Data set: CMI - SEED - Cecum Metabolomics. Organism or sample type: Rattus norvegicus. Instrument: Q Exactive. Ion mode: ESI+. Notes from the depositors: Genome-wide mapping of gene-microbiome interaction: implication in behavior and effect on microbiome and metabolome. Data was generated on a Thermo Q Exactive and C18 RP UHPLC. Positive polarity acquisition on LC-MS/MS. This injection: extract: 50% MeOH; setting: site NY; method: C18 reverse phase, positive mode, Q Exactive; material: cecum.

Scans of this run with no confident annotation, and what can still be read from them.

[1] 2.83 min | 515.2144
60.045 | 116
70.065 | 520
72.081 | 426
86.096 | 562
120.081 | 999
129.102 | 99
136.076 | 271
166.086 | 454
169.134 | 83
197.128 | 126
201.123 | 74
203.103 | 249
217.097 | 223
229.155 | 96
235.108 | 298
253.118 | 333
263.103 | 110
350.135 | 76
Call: Likely formula C25H30N4O8 ([M+H]+, ion C25H31N4O8+). (p = 0.89).
Ranked candidates for C25H30N4O8 [M+H]+: NC(Cc1ccccc1)C(=O)NC(CC(=O)O)C(=O)NC(CO)C(=O)NC(Cc1ccccc1)C(=O)O (in silico) (0.20) | something else (0.80)
Assigned peaks: m/z 60.045 C2H6NO+ | m/z 70.065 C4H8N+ | m/z 72.081 C4H10N+ | m/z 86.096 C5H12N+ | m/z 120.081 C8H10N+ | m/z 129.102 C6H13N2O+ | m/z 136.076 C8H10NO+ | m/z 166.086 C9H12NO2+ | m/z 169.134 C9H17N2O+ | m/z 197.128 C10H17N2O2+ | m/z 201.123 C9H17N2O3+ | m/z 203.103 C8H15N2O4+ | m/z 217.097 C12H13N2O2+ | m/z 229.155 C11H21N2O3+ | m/z 235.108 C12H15N2O3+ | m/z 253.118 C12H17N2O4+ | m/z 263.103 C13H15N2O4+ | m/z 350.135 C16H20N3O6+

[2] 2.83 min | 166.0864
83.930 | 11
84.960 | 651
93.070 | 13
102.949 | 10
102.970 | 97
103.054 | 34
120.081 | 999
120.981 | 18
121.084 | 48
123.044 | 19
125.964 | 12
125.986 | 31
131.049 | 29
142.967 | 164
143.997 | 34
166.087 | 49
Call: [M+H]+ of C9H11NO2; best candidate, uncertain: Phenylalanine, NC(Cc1ccccc1)C(=O)O. (p = 0.63).
Ranked candidates for C9H11NO2 [M+H]+: Phenylalanine, NC(Cc1ccccc1)C(=O)O (0.63) | something else (0.37)
Assigned peaks: m/z 120.081 C8H10N+ loss of CH2O2 | m/z 166.087 C9H12NO2+ precursor

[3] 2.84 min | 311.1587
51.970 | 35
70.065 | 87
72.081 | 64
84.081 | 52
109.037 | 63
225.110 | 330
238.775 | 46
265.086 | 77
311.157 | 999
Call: Fragments with one fitting formula: 84.081 C5H10N+, 72.081 C4H10N+, 70.065 C4H8N+. Often a marker: 84.081 (lysine or pipecolate immonium), 70.065 (proline immonium); isomers are possible. No confident formula. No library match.

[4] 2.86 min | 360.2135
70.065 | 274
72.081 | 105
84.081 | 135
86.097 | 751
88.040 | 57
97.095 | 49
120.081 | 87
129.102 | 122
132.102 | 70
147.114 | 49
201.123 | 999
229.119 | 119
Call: [M+H]+ of C16H29N3O6; a weak lead is Leu-Asp-Ile, CCC(C)C(NC(=O)C(CC(=O)O)NC(=O)C(N)CC(C)C)C(=O)O or something close to it. (p = 0.51).
Ranked candidates for C16H29N3O6 [M+H]+: Ile-Asp-Ile, CCC(C)C(N)C(=O)NC(CC(=O)O)C(=O)NC(C(=O)O)C(C)CC (0.11) | Leu-Asp-Leu, CC(C)CC(N)C(=O)NC(CC(=O)O)C(=O)NC(CC(C)C)C(=O)O (0.08) | Leu-Asp-Ile, CCC(C)C(NC(=O)C(CC(=O)O)NC(=O)C(N)CC(C)C)C(=O)O (0.07) | Ile-Asp-Leu, CCC(C)C(N)C(=O)NC(CC(=O)O)C(=O)NC(CC(C)C)C(=O)O (0.06) | something else (0.68)
Assigned peaks: m/z 70.065 C4H8N+ | m/z 72.081 C4H10N+ | m/z 84.081 C5H10N+ | m/z 86.097 C5H12N+ | m/z 88.040 C3H6NO2+ | m/z 120.081 C8H10N+ | m/z 129.102 C6H13N2O+ | m/z 132.102 C6H14NO2+ | m/z 201.123 C9H17N2O3+ | m/z 229.119 C10H17N2O4+

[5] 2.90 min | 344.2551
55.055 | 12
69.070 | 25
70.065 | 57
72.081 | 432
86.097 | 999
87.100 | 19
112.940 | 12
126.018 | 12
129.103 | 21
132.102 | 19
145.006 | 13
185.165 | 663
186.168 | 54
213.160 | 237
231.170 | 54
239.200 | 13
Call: [M+H]+ of C17H33N3O4; a weak lead is Val-Leu-Ile, CCC(C)C(NC(=O)C(CC(C)C)NC(=O)C(N)C(C)C)C(=O)O or something close to it. (p = 0.52).
Ranked candidates for C17H33N3O4 [M+H]+: Val-Ile-Ile, CCC(C)C(NC(=O)C(NC(=O)C(N)C(C)C)C(C)CC)C(=O)O (0.06) | Val-Ile-Leu, CCC(C)C(NC(=O)C(N)C(C)C)C(=O)NC(CC(C)C)C(=O)O (0.04) | Val-Leu-Ile, CCC(C)C(NC(=O)C(CC(C)C)NC(=O)C(N)C(C)C)C(=O)O (0.03) | something else (0.87)
Assigned peaks: m/z 70.065 C4H8N+ | m/z 72.081 C4H10N+ | m/z 86.097 C5H12N+ | m/z 185.165 C10H21N2O+ | m/z 213.160 C11H21N2O2+ | m/z 231.170 C11H23N2O3+

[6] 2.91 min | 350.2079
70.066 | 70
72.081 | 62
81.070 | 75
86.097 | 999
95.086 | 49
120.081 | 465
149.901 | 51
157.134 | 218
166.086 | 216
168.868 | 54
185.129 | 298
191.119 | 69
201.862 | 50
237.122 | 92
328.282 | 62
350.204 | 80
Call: Likely Ile-Ala-Phe, CCC(C)C(N)C(=O)NC(C)C(=O)NC(Cc1ccccc1)C(=O)O or a close isomer (C18H27N3O4, [M+H]+). (p = 0.72).
Ranked candidates for C18H27N3O4 [M+H]+: Ile-Ala-Phe, CCC(C)C(N)C(=O)NC(C)C(=O)NC(Cc1ccccc1)C(=O)O (0.72) | Leu-Ala-Phe, CC(C)CC(N)C(=O)NC(C)C(=O)NC(Cc1ccccc1)C(=O)O (0.06) | something else (0.22)
Assigned peaks: m/z 70.066 C4H8N+ | m/z 72.081 C4H10N+ | m/z 81.070 C6H9+ | m/z 86.097 C5H12N+ | m/z 95.086 C7H11+ | m/z 120.081 C8H10N+ | m/z 157.134 C8H17N2O+ | m/z 166.086 C9H12NO2+ | m/z 185.129 C9H17N2O2+ | m/z 191.119 C11H15N2O+ | m/z 237.122 C12H17N2O3+ | m/z 350.204 C18H28N3O4+ precursor

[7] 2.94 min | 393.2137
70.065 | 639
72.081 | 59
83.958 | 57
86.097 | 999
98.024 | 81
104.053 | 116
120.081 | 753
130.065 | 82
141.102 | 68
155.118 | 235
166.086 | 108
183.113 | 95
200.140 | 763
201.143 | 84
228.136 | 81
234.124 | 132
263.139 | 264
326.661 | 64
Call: [M+H]+ of C19H28N4O5; a weak lead is Asn-Ile-Phe, CCC(C)C(NC(=O)C(N)CC(N)=O)C(=O)NC(Cc1ccccc1)C(=O)O or something close to it. (p = 0.52).
Assigned peaks: m/z 70.065 C4H8N+ | m/z 72.081 C4H10N+ | m/z 86.097 C5H12N+ | m/z 98.024 C4H4NO2+ | m/z 120.081 C8H10N+ | m/z 130.065 C9H8N+ | m/z 141.102 C7H13N2O+ | m/z 155.118 C8H15N2O+ | m/z 166.086 C9H12NO2+ | m/z 183.113 C9H15N2O2+ | m/z 200.140 C9H18N3O2+ | m/z 234.124 C12H16N3O2+ | m/z 263.139 C14H19N2O3+

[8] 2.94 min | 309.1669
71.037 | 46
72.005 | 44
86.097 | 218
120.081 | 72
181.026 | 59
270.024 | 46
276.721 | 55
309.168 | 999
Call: Fragments with one fitting formula: 120.081 C8H10N+, 86.097 C5H12N+. Often a marker: 120.081 (phenylalanine immonium), 86.097 (leucine or isoleucine immonium); isomers are possible. No confident formula. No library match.

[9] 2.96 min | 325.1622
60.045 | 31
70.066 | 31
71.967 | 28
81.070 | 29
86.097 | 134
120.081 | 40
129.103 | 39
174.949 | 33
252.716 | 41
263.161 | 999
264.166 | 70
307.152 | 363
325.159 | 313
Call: Precursor loses H2O to 307.152. Fragments with one fitting formula: 86.097 C5H12N+. No confident formula. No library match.

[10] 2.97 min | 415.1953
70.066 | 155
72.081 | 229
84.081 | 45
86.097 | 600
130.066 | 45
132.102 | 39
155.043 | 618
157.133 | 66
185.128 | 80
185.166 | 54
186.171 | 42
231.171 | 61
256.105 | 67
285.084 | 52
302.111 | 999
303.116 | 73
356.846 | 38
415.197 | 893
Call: Likely formula C19H28N4O5 ([M+Na]+, ion C19H28N4NaO5+). (p = 0.89).
Assigned peaks: m/z 70.066 C4H8N+ | m/z 72.081 C4H10N+ | m/z 84.081 C5H10N+ | m/z 86.097 C5H12N+ | m/z 130.066 C9H8N+ | m/z 155.043 C4H8N2NaO3+ | m/z 157.133 C8H17N2O+ | m/z 185.128 C9H17N2O2+ | m/z 231.171 C14H24NaO+ | m/z 256.105 C12H15N3NaO2+ | m/z 285.084 C13H14N2NaO4+ | m/z 302.111 C13H17N3NaO4+ | m/z 415.197 C19H28N4NaO5+ precursor

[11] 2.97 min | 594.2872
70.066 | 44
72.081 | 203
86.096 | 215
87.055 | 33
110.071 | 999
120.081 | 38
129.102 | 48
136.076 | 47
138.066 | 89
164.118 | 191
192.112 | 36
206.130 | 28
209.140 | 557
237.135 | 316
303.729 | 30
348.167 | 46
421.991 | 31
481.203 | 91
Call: Best ion formula, uncertain: C26H40N7O9+. (p = 0.75).
Assigned peaks: m/z 70.066 C4H8N+ | m/z 72.081 C4H10N+ | m/z 86.096 C5H12N+ | m/z 110.071 C5H8N3+ | m/z 129.102 C6H13N2O+ | m/z 136.076 C8H10NO+ | m/z 138.066 C6H8N3O+ | m/z 164.118 C9H14N3+ | m/z 209.140 C10H17N4O+ | m/z 237.135 C11H17N4O2+ | m/z 481.203 C20H29N6O8+

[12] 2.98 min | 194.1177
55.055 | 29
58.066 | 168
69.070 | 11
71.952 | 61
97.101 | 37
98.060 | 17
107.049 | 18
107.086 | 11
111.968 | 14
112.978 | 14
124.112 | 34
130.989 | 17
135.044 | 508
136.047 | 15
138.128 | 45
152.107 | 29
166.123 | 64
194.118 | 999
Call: [M]+ of C11H16NO2; best candidate, uncertain: (4-carboxyphenyl)methyl-trimethylazanium, C[N+](C)(C)Cc1ccc(C(=O)O)cc1. (p = 0.54).
Ranked candidates for C11H16NO2 [M]+: (4-carboxyphenyl)methyl-trimethylazanium, C[N+](C)(C)Cc1ccc(C(=O)O)cc1 (0.54) | (3-carboxyphenyl)methyl-trimethylazanium, C[N+](C)(C)Cc1cccc(C(=O)O)c1 (0.06) | something else (0.40)
Assigned peaks: m/z 55.055 C4H7+ | m/z 58.066 C3H8N+ | m/z 97.101 C7H13+ loss of C4H3NO2 | m/z 124.112 C8H14N+ loss of C3H2O2 | m/z 135.044 C8H7O2+ loss of C3H9N | m/z 138.128 C9H16N+ loss of C2O2 | m/z 152.107 C9H14NO+ loss of C2H2O | m/z 166.123 C10H16NO+ loss of CO | m/z 194.118 C11H16NO2+ precursor

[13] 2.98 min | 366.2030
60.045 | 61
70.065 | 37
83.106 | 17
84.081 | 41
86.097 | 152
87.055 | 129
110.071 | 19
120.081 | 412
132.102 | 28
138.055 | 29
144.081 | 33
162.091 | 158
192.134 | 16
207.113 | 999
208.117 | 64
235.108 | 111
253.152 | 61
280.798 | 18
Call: Likely formula C18H27N3O5 ([M+H]+, ion C18H28N3O5+). (p = 0.99).
Ranked candidates for C18H27N3O5 [M+H]+: Ser-Phe-Leu, CC(C)CC(NC(=O)C(Cc1ccccc1)NC(=O)C(N)CO)C(=O)O (0.20) | Ser-Phe-Ile, CCC(C)C(NC(=O)C(Cc1ccccc1)NC(=O)C(N)CO)C(=O)O (0.14) | something else (0.66)
Assigned peaks: m/z 60.045 C2H6NO+ | m/z 84.081 C5H10N+ | m/z 86.097 C5H12N+ | m/z 87.055 C3H7N2O+ | m/z 120.081 C8H10N+ | m/z 162.091 C10H12NO+ | m/z 207.113 C11H15N2O2+ | m/z 235.108 C12H15N2O3+

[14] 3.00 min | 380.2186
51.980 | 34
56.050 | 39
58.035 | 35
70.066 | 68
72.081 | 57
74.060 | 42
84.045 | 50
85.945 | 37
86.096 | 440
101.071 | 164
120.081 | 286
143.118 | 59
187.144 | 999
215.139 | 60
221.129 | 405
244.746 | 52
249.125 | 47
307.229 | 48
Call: Likely formula C19H29N3O5 ([M+H]+, ion C19H30N3O5+). (p = 0.98).
Ranked candidates for C19H29N3O5 [M+H]+: Thr-Phe-Ile, CCC(C)C(NC(=O)C(Cc1ccccc1)NC(=O)C(N)C(C)O)C(=O)O (0.16) | Thr-Phe-Leu, CC(C)CC(NC(=O)C(Cc1ccccc1)NC(=O)C(N)C(C)O)C(=O)O (0.05) | something else (0.79)
Assigned peaks: m/z 70.066 C4H8N+ | m/z 72.081 C4H10N+ | m/z 74.060 C3H8NO+ | m/z 84.045 C4H6NO+ | m/z 86.096 C5H12N+ | m/z 101.071 C4H9N2O+ | m/z 120.081 C8H10N+ | m/z 143.118 C7H15N2O+ | m/z 187.144 C9H19N2O2+ | m/z 215.139 C10H19N2O3+ | m/z 221.129 C12H17N2O2+

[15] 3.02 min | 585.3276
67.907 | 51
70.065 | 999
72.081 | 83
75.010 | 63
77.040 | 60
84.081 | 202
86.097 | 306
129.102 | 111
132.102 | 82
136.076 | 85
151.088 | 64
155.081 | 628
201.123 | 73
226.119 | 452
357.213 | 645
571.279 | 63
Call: Fragments with one fitting formula: 136.076 C8H10NO+, 132.102 C6H14NO2+, 129.102 C6H13N2O+, 86.097 C5H12N+, 84.081 C5H10N+, 72.081 C4H10N+, 70.065 C4H8N+. Often a marker: 86.097 (leucine or isoleucine immonium), 84.081 (lysine or pipecolate immonium), 70.065 (proline immonium); isomers are possible. No confident formula. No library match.
